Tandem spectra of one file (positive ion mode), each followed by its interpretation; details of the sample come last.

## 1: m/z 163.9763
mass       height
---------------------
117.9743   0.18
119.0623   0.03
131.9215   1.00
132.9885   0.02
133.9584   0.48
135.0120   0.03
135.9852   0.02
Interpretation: Likely inorganic or metal-containing ion. A better scan would help confirm this. Estimated probability 0.78. Eluted at 16.3 min.

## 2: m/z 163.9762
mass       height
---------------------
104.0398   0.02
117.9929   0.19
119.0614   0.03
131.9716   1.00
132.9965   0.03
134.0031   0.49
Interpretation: Likely inorganic or metal-containing ion. A better scan would help confirm this. Estimated probability 0.68. Eluted at 16.4 min.

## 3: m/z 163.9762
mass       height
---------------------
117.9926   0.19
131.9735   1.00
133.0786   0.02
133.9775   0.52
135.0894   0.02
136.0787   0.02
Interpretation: Likely inorganic or metal-containing ion. A better scan would help confirm this. Estimated probability 0.67. Eluted at 16.4 min.

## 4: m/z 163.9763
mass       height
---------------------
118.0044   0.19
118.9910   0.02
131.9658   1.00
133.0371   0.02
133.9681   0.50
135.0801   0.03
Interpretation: Reads as iron adduct ion (FeC3H8O4+). A better scan would help confirm this. Estimated probability 0.87. Eluted at 16.4 min.

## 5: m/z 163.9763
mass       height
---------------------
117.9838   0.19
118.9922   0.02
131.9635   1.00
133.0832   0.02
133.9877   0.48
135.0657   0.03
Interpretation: Likely inorganic or metal-containing ion. A better scan would help confirm this. Estimated probability 0.75. Eluted at 16.4 min.

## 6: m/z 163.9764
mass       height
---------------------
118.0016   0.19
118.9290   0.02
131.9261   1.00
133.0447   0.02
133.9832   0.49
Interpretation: Likely inorganic or metal-containing ion. A better scan would help confirm this. Estimated probability 0.72. Eluted at 16.4 min.

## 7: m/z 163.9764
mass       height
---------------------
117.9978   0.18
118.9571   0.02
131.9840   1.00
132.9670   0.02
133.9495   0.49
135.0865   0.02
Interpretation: Reads as nickel adduct ion (NiC7H6O+). A better scan would help confirm this. Estimated probability 0.53. Eluted at 16.4 min.

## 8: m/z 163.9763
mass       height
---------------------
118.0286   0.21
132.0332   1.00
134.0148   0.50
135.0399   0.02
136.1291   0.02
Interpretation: Likely inorganic or metal-containing ion. A better scan would help confirm this. Estimated probability 0.76. Eluted at 16.5 min.

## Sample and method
MS platform: LTQ Orbitrap Velos (Thermo Scientific)
Run type: pooled QC
Data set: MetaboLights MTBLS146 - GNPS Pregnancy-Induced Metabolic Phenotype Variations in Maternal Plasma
